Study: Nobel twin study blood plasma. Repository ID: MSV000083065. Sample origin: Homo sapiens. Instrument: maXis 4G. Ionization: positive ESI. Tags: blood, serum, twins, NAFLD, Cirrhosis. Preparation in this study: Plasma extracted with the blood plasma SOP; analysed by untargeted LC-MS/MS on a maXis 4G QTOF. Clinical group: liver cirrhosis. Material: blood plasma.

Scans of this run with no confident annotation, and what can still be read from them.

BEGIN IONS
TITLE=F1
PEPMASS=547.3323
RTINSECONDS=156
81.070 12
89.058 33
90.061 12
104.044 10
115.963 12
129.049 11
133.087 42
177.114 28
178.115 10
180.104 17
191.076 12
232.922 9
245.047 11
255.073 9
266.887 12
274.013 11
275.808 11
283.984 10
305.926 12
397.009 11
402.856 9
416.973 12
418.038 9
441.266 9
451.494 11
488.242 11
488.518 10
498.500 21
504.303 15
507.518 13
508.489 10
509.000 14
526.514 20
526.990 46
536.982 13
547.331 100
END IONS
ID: Tentative composition C24H51O13+. This scan alone may not settle the call. Much of the strong signal is not assigned to this ion.

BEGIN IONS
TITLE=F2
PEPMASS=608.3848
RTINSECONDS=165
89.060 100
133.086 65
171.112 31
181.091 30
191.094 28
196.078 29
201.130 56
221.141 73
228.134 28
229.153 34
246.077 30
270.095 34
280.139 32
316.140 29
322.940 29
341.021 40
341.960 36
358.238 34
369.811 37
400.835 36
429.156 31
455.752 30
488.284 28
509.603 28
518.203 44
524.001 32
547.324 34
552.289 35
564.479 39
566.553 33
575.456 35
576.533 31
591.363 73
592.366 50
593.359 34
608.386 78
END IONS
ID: Tentative composition C26H58NO14+.

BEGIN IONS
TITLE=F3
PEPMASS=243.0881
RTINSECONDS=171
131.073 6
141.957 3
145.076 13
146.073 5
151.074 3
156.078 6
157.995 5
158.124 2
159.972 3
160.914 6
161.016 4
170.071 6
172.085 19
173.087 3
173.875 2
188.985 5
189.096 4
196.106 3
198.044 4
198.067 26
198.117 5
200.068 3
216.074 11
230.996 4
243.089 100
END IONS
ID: Mass differences fit CH3NO to 198.067. By mass alone: 170.071 C10H8N3+, 145.076 C9H9N2+. No confident formula. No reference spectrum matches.

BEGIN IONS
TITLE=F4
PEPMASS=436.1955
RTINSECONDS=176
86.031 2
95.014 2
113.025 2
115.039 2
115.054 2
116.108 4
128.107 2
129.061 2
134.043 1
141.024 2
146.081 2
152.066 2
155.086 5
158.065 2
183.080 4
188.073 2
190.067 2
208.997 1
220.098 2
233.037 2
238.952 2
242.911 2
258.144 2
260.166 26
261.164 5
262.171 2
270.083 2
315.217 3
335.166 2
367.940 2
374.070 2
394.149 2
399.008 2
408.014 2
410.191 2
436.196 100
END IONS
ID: Tentative composition C22H30NO8+. This scan alone may not settle the call.

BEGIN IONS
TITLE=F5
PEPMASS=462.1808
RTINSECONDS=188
81.070 4
86.097 4
98.092 4
104.108 4
116.106 16
120.084 5 C5H14NS+
121.049 5 C4H9O4+
134.941 5
139.021 5 C7H7OS+
150.067 6 C7H8N3O+
159.006 5
167.016 24 C8H7O2S+
184.047 4
205.126 7
207.076 7 C10H11N2O3+
225.092 6
240.117 4
246.964 4
256.109 7
264.919 4
286.064 33 C14H12N3O2S+ (C7H16N2O3 lost)
297.109 4
304.073 8
305.071 7
321.102 100 C16H19NO4S+•
322.099 9 C18H16N3OS+ (C3H12N2O4 lost)
323.097 8
334.854 5
338.189 7
347.079 29 C15H15N4O4S+ (C6H13NO lost)
348.092 10
349.088 5
380.189 5
383.192 6
398.229 6
444.147 4
END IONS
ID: C21H28N5O5S+; most likely C21H27N5O5S as [M+H]+. No structure assigned. Class: Benzene and substituted derivatives. Confidence 0.80.
Structure candidates for C21H27N5O5S [M+H]+, most likely first: 4-trans-Hydroxyglipizide, Cc1cnc(C(=O)NCCc2ccc(S(=O)(=O)NC(=O)NC3CCC(O)CC3)cc2)cn1, p=0.22; 3-cis-Hydroxyglipizide, Cc1cnc(C(=O)NCCc2ccc(S(=O)(=O)NC(=O)NC3CCCC(O)C3)cc2)cn1, p=0.09; Cc1cncc(C(=O)NCCc2ccc(S(=O)(=O)NC(=O)NC3CCC(O)CC3)cc2)n1 (in silico), p=0.03; Cc1cncc(C(=O)NCCc2ccc(S(=O)(=O)NC(=O)NC3CCCCC3O)cc2)n1 (in silico), p=0.03; not listed, p=0.63

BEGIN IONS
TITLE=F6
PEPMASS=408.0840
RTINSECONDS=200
89.038 5 C7H5+
134.930 7
175.003 8 C6H6ClNO3+•
196.912 6
199.189 7
201.032 7
203.028 12
214.932 5
217.990 8
221.159 6
229.024 5
230.035 16 C13H9ClNO+ (C6H10O6 lost)
232.036 5 C9H11ClNO4+ (C10H8O3 lost)
240.066 7 C14H10NO3+ (C5H9ClO4 lost)
242.977 6
251.848 7
255.948 7
258.030 68 C14H9ClNO2+ (C5H10O5 lost)
259.035 18
260.024 7
273.070 6
286.026 62 C15H9ClNO3+ (C4H10O4 lost)
286.965 7
287.035 15
288.026 18 C11H11ClNO6+ (C8H8O lost)
304.036 53 C15H11ClNO4+ (C4H8O3 lost)
305.031 13
347.320 8
358.099 7
361.087 6
362.058 11
363.044 10
365.951 5
381.104 6
406.143 7
408.083 100 C19H19ClNO7+ (precursor)
END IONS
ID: C19H19ClNO7+; most likely C19H18ClNO7 as [M+H]+. No structure assigned. Class: Benzene and substituted derivatives. Confidence 0.74.
Structure candidates for C19H18ClNO7 [M+H]+, most likely first: CCOC(=O)c1c(COCC(=O)O)nc(C)c(C(=O)O)c1-c1ccccc1Cl, p=0.43; not listed, p=0.57

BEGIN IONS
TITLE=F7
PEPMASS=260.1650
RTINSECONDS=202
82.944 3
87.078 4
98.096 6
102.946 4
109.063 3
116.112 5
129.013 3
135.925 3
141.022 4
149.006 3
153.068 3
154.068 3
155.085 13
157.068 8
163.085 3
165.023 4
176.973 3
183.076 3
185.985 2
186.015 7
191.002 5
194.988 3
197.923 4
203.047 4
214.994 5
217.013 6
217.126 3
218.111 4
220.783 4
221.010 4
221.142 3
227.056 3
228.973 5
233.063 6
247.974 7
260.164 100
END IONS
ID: Tentative composition C16H22NO2+.

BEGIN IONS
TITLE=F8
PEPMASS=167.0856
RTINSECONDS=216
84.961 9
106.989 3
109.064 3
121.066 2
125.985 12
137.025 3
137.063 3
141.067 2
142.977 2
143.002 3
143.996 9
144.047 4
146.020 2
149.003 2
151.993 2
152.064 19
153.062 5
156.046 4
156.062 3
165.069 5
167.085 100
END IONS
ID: Tentative composition C13H11+.

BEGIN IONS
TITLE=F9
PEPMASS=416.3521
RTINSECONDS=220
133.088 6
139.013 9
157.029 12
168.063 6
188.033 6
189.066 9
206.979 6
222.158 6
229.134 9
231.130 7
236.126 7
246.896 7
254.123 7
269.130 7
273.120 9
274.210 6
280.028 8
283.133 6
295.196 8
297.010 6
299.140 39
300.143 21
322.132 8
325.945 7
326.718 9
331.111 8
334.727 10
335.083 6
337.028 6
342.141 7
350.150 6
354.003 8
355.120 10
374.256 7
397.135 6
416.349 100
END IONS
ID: Tentative composition C27H46NO2+.

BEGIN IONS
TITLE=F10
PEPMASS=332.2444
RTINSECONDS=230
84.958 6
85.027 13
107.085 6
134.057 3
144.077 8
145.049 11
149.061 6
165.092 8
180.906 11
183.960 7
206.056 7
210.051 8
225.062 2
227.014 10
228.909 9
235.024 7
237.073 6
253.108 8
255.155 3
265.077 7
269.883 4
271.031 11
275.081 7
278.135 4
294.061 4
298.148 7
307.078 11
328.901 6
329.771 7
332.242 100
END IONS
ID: Tentative composition C17H34NO5+. This scan alone may not settle the call.

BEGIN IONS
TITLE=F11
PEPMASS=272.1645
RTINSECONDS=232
88.072 4
111.083 4
119.991 3
126.045 3
128.983 3
145.101 3
152.062 4
155.087 6
165.069 15
166.074 9
167.085 100 C13H11+ (C4H11NO2 lost)
168.085 3
169.090 3
170.995 3
183.050 3
183.083 7
190.979 3
194.928 4
207.097 4
215.100 3
223.002 3
226.255 2
248.050 4
253.014 2
258.067 2
272.166 38 C17H22NO2+ (precursor)
END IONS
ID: Ion formula C17H22NO2+; adduct and structure open. This scan alone may not settle the call. Confidence 0.94.

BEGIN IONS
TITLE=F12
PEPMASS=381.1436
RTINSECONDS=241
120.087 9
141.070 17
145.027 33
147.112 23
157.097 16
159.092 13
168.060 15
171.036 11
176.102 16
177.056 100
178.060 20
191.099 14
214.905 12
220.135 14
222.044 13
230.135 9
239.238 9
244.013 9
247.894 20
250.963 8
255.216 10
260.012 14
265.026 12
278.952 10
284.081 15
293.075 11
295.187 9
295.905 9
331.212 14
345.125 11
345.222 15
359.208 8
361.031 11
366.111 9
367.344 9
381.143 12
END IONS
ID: By mass alone: 159.092 C10H11N2+, 157.097 C7H13N2O2+, 147.112 C6H15N2O2+, 141.070 C11H9+. No confident formula. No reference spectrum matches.

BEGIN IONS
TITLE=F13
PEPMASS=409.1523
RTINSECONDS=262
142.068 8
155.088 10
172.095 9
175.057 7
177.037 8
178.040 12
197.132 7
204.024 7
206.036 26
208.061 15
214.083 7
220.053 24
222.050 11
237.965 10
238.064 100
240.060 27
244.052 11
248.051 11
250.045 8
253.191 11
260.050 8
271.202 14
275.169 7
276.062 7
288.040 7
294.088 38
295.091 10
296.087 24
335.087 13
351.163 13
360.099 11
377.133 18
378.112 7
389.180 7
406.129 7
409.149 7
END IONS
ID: Ion formula C20H26ClN2O5+; adduct and structure open.

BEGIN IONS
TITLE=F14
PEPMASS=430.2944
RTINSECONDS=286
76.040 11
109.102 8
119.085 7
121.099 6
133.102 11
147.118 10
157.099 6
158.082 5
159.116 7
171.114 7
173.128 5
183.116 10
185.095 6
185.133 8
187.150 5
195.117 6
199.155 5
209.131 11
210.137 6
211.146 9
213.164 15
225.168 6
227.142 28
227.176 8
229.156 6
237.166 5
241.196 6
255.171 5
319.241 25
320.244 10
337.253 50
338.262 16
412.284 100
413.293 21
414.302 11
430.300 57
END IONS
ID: Ranked ion formulas (unconfirmed): C26H40NO4+, score 0.93. Assuming C26H40NO4+: main product ions: 412.284 C26H38NO3+, 337.253 C24H33O+, 319.241 C24H31+, 227.142 C16H19O+, 185.133 C14H17+, 185.095 C13H13O+, 183.116 C14H15+, 159.116 C12H15+, 158.082 C7H12NO3+, 133.102 C10H13+, 119.085 C9H11+, 76.040 C2H6NO2+. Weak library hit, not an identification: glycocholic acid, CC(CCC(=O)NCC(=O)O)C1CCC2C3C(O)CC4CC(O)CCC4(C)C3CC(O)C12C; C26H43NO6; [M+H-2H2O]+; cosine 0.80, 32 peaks.

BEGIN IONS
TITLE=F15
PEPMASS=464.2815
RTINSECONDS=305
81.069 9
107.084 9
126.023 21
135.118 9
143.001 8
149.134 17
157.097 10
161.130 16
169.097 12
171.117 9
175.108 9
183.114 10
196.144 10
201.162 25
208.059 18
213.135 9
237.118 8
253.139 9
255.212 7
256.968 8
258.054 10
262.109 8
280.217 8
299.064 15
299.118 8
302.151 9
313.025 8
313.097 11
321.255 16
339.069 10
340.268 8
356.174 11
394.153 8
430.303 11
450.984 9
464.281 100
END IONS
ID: Tentative composition C26H42NO4S+. This scan alone may not settle the call.

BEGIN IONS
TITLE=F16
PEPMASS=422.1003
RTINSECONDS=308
80.948 6
83.086 5 C6H11+
153.063 5
163.010 6
165.092 4
175.028 7
175.149 5
181.017 6
204.883 6
213.015 4 C6H10ClO6+
216.126 6
228.019 8
230.044 11 C12H8NO4+ (C8H13ClO3 lost)
237.086 5
239.122 4
258.032 47 C14H9ClNO2+ (C6H12O5 lost)
259.030 10
260.024 11
283.035 4
285.878 4
286.027 100 C15H9ClNO3+ (C5H12O4 lost)
287.031 27
287.236 6
288.024 29
289.040 7 C19H10ClO+ (CH11NO6 lost)
314.091 5
318.050 28 C13H15ClO7+•
319.018 5
320.054 4
331.110 6 C19H20ClO3+ (CHNO4 lost)
343.200 5
346.081 8
366.870 4
381.153 5
402.087 6
422.098 86 C20H21ClNO7+ (precursor)
END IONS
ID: Likely O-Des[2-aminoethyl]-O-carboxymethyl dehydroamlodipine, CCOC(=O)c1c(COCC(=O)O)nc(C)c(C(=O)OC)c1-c1ccccc1Cl or a close isomer (C20H20ClNO7, [M+H]+). Class: Benzene and substituted derivatives. Confidence 0.90.
Structure candidates for C20H20ClNO7 [M+H]+, most likely first: O-Des[2-aminoethyl]-O-carboxymethyl dehydroamlodipine, CCOC(=O)c1c(COCC(=O)O)nc(C)c(C(=O)OC)c1-c1ccccc1Cl, p=0.41; not listed, p=0.59
